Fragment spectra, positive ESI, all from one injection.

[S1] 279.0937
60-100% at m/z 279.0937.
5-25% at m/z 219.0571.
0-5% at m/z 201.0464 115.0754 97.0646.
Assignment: Best ion formula, uncertain: C18H16OP+. This scan alone may not settle the call. RT 262 s.

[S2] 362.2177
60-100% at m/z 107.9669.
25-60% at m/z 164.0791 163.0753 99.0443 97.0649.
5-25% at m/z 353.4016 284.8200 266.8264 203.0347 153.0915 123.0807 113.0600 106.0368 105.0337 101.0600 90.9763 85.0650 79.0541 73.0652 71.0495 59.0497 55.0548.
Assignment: Best ion formula, uncertain: C17H32NO7+. (p = 0.67). RT 285 s.
Peaks: 163.0753 = C10H11O2+; 153.0915 = C9H13O2+; 123.0807 = C8H11O+; 113.0600 = C6H9O2+; 105.0337 = C7H5O+; 101.0600 = C5H9O2+; 99.0443 = C5H7O2+; 97.0649 = C6H9O+; 85.0650 = C5H9O+; 79.0541 = C6H7+; 73.0652 = C4H9O+; 71.0495 = C4H7O+; 59.0497 = C3H7O+; 55.0548 = C4H7+

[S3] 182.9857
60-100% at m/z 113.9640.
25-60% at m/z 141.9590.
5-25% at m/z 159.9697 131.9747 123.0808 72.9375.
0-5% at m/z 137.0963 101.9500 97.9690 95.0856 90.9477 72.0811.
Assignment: Reads as inorganic or metal-containing ion. (p = 0.80). RT 290 s.

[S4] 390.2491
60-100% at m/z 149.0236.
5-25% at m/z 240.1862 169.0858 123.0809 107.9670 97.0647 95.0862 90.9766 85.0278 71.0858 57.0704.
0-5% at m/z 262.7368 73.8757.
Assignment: Best ion formula, uncertain: C19H36NO7+. This scan alone may not settle the call. (p = 0.80). RT 291 s.
Peaks: 169.0858 = C9H13O3+; 149.0236 = C8H5O3+; 123.0809 = C8H11O+; 97.0647 = C6H9O+; 95.0862 = C7H11+; 85.0278 = C4H5O2+; 71.0858 = C5H11+; 57.0704 = C4H9+

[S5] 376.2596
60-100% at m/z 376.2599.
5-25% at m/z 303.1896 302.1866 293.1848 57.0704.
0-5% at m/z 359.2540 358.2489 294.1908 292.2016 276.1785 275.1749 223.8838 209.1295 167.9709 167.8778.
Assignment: Likely CC(C)(C)C(=O)Nc1cc(NC(=O)C(C)(C)C)cc(NC(=O)C(C)(C)C)c1 (C21H33N3O3, [M+H]+). Likely class: Benzene and substituted derivatives. (p = 0.76). RT 294 s.
Peaks: 376.2599 = precursor; 358.2489 = C21H32N3O2+ loss of H2O; 302.1866 = C17H24N3O2+ loss of C4H10O; 209.1295 = C11H17N2O2+; 57.0704 = C4H9+
Structure candidates for C21H33N3O3 [M+H]+, most likely first: CC(C)(C)C(=O)Nc1cc(NC(=O)C(C)(C)C)cc(NC(=O)C(C)(C)C)c1 (0.76); none of these (0.24)

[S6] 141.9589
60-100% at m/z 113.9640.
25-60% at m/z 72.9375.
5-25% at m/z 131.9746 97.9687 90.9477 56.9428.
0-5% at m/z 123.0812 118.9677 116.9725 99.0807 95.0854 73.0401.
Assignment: Reads as inorganic or metal-containing ion. (p = 0.80). RT 303 s.

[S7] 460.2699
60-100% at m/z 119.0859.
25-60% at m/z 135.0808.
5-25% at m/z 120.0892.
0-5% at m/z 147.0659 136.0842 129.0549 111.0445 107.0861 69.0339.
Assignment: By mass alone: 135.0808 C9H11O+, 119.0859 C9H11+. No confident formula. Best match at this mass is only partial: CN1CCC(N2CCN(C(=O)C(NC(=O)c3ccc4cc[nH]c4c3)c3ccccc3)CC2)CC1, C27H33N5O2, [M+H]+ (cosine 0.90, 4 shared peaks). RT 305 s.

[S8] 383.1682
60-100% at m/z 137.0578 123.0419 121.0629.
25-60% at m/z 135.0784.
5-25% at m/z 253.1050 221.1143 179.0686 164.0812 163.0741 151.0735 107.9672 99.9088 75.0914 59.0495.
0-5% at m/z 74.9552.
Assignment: C17H28NaO8+; most likely C17H28O8 as [M+Na]+. No structure assigned. This scan alone may not settle the call. (p = 0.82). RT 309 s.
Peaks: 253.1050 = C11H18NaO5+; 179.0686 = C8H12NaO3+; 163.0741 = C8H12NaO2+; 151.0735 = C7H12NaO2+; 137.0578 = C6H10NaO2+; 135.0784 = C7H12NaO+; 123.0419 = C5H8NaO2+; 121.0629 = C6H10NaO+; 59.0495 = C3H7O+

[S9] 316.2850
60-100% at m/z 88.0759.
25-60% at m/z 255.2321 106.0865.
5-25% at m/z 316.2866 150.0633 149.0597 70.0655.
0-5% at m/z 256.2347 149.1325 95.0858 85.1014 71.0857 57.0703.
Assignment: [M+H]+ of C18H37NO3; probably N,N-bis(2-hydroxyethyl)tetradecanamide, CCCCCCCCCCCCCC(=O)N(CCO)CCO or a near isomer. Likely class: Fatty Acyls. (p = 0.71). RT 312 s.
Peaks: 316.2866 = precursor; 255.2321 = C16H31O2+ loss of C2H7NO; 106.0865 = C4H12NO2+; 88.0759 = C4H10NO+; 70.0655 = C4H8N+
Structure candidates for C18H37NO3 [M+H]+, most likely first: N,N-bis(2-hydroxyethyl)tetradecanamide, CCCCCCCCCCCCCC(=O)N(CCO)CCO (0.71); none of these (0.29)

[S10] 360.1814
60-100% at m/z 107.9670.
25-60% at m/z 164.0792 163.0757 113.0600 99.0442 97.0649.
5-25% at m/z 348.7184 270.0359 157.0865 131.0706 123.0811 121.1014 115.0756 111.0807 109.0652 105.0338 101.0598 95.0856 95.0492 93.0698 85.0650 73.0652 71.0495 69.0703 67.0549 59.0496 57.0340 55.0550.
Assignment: The ion is C20H26NO5+. This scan alone may not settle the call. (p = 0.95). RT 317 s.
Peaks: 163.0757 = C10H11O2+; 157.0865 = C8H13O3+; 131.0706 = C6H11O3+; 123.0811 = C8H11O+; 121.1014 = C9H13+; 115.0756 = C6H11O2+; 113.0600 = C6H9O2+; 111.0807 = C7H11O+; 109.0652 = C7H9O+; 105.0338 = C7H5O+; 101.0598 = C5H9O2+; 99.0442 = C5H7O2+; 97.0649 = C6H9O+; 95.0856 = C7H11+; 95.0492 = C6H7O+; 93.0698 = C7H9+; 85.0650 = C5H9O+; 73.0652 = C4H9O+; 71.0495 = C4H7O+; 69.0703 = C5H9+; 67.0549 = C5H7+; 59.0496 = C3H7O+; 57.0340 = C3H5O+; 55.0550 = C4H7+

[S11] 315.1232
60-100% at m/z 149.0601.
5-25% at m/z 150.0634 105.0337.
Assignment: Likely Diethylene glycol dibenzoate, O=C(OCCOCCOC(=O)c1ccccc1)c1ccccc1 (C18H18O5, [M+H]+). (p = 0.84). RT 318 s.
Peaks: 149.0601 = C9H9O2+; 105.0337 = C7H5O+ benzoyl
Structure candidates for C18H18O5 [M+H]+, most likely first: Diethylene glycol dibenzoate, O=C(OCCOCCOC(=O)c1ccccc1)c1ccccc1 (0.84); none of these (0.16)

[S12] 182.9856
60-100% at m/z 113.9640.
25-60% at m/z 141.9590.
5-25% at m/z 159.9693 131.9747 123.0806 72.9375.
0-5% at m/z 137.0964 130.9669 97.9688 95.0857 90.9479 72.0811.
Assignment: Reads as inorganic or metal-containing ion. (p = 0.80). RT 331 s.

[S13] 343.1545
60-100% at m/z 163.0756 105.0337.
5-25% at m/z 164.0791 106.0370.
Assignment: Tentatively Di(propylene glycol) dibenzoate, CC(COCC(C)OC(=O)c1ccccc1)OC(=O)c1ccccc1 (C20H22O5, [M+H]+). Likely class: Benzene and substituted derivatives. (p = 0.61). RT 357 s.
Peaks: 163.0756 = C10H11O2+; 105.0337 = C7H5O+
Structure candidates for C20H22O5 [M+H]+, most likely first: Di(propylene glycol) dibenzoate, CC(COCC(C)OC(=O)c1ccccc1)OC(=O)c1ccccc1 (0.61); 2-(2-benzoyloxypropoxy)propyl benzoate, CC(COC(=O)c1ccccc1)OCC(C)OC(=O)c1ccccc1 (0.11); 3-(3-benzoyloxypropoxy)propyl benzoate, O=C(OCCCOCCCOC(=O)c1ccccc1)c1ccccc1 (0.10); 2-(1-benzoyloxypropan-2-yloxy)propyl benzoate, CC(COC(=O)c1ccccc1)OC(C)COC(=O)c1ccccc1 (0.09); none of these (0.09)

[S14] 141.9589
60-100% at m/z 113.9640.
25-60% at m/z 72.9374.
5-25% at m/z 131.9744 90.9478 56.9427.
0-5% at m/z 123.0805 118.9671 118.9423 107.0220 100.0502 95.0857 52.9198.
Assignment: Reads as inorganic or metal-containing ion. (p = 0.80). RT 359 s.

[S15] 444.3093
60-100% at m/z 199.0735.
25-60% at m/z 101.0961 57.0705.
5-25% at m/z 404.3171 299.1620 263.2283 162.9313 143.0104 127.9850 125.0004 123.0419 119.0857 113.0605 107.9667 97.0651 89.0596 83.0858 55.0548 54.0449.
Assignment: C20H47NO7P+; most likely C20H43O7P as [M+NH4]+. No structure assigned. (p = 0.83). RT 359 s.
Peaks: 299.1620 = C12H28O6P+; 199.0735 = C6H16O5P+; 143.0104 = C2H8O5P+; 125.0004 = C2H6O4P+; 119.0857 = C9H11+; 113.0605 = C6H9O2+; 101.0961 = C6H13O+; 97.0651 = C6H9O+; 89.0596 = C4H9O2+; 83.0858 = C6H11+; 57.0705 = C4H9+; 55.0548 = C4H7+

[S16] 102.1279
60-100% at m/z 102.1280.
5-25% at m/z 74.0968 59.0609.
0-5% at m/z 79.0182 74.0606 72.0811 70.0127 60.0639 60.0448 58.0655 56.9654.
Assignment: Likely Triethylamine, CCN(CC)CC (C6H15N, [M+H]+). Likely class: Organonitrogen compounds. (p = 0.79). RT 360 s.
Peaks: 102.1280 = precursor; 74.0968 = C4H12N+ loss of C2H4; 72.0811 = C4H10N+ loss of C2H6; 58.0655 = C3H8N+ loss of C3H8
Structure candidates for C6H15N [M+H]+, most likely first: Triethylamine, CCN(CC)CC (0.79); none of these (0.21)

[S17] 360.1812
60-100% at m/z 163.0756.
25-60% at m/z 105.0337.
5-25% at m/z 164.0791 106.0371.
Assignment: Tentatively Di(propylene glycol) dibenzoate, CC(COCC(C)OC(=O)c1ccccc1)OC(=O)c1ccccc1 (C20H22O5, [M+NH4]+). Likely class: Benzene and substituted derivatives. (p = 0.63). RT 361 s.
Peaks: 163.0756 = C10H11O2+; 105.0337 = C7H5O+
Structure candidates for C20H22O5 [M+NH4]+, most likely first: Di(propylene glycol) dibenzoate, CC(COCC(C)OC(=O)c1ccccc1)OC(=O)c1ccccc1 (0.63); 2-(2-benzoyloxypropoxy)propyl benzoate, CC(COC(=O)c1ccccc1)OCC(C)OC(=O)c1ccccc1 (0.14); 2-(1-benzoyloxypropan-2-yloxy)propyl benzoate, CC(COC(=O)c1ccccc1)OC(C)COC(=O)c1ccccc1 (0.06); 3-(3-benzoyloxypropoxy)propyl benzoate, O=C(OCCCOCCCOC(=O)c1ccccc1)c1ccccc1 (0.04); none of these (0.13)

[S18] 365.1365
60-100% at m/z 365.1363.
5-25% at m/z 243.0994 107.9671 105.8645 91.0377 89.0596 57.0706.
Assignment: Best ion formula, uncertain: C20H22NaO5+. (p = 0.73). RT 361 s.
Peaks: 365.1363 = precursor; 243.0994 = C13H16NaO3+; 57.0706 = C4H9+

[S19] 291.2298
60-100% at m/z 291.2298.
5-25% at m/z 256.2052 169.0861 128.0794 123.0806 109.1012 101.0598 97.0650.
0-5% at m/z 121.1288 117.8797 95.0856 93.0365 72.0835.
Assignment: The ion is C17H32NaO2+. Another ion of the same compound would help confirm this. RT 363 s.

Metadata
Acquired on: Q Exactive
Method: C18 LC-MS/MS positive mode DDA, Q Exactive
Run type: blank
Data set: phase 3 300 human teeth samples
